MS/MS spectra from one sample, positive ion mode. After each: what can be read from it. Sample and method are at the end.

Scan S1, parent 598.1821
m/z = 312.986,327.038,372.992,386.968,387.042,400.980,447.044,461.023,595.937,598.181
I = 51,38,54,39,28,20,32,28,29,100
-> Tentative formulas, best first: C27H33N3NaO9S+ (score 0.09, explains 85%). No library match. RT = 7.1 min

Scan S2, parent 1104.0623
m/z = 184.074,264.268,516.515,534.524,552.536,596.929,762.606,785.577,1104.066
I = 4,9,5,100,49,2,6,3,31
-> Ion formula C70H139N2O6+; adduct and structure open. This ion alone may not settle the call. Much of the strong signal is not assigned to this ion. RT = 7.1 min

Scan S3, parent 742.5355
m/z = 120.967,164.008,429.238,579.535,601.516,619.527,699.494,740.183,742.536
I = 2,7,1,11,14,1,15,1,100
assignment = -,C2H8NNaO4P+,C20H39NaO6P+,-,C37H70NaO4+ (C2H8NO4P lost),C37H72NaO5+ (C2H6NO3P lost),C37H73NaO8P+ (C2H5N lost),-,C39H78NNaO8P+ precursor
-> Tentatively the lipid PE 34:0 (C39H78NO8P, [M+Na]+). RT = 7.2 min

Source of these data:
Organism: Homo sapiens
Run type: standard
Study: Metabolomics Workbench ST000662 - GNPS - Lipidomics of hormone-sensitive lipase variants
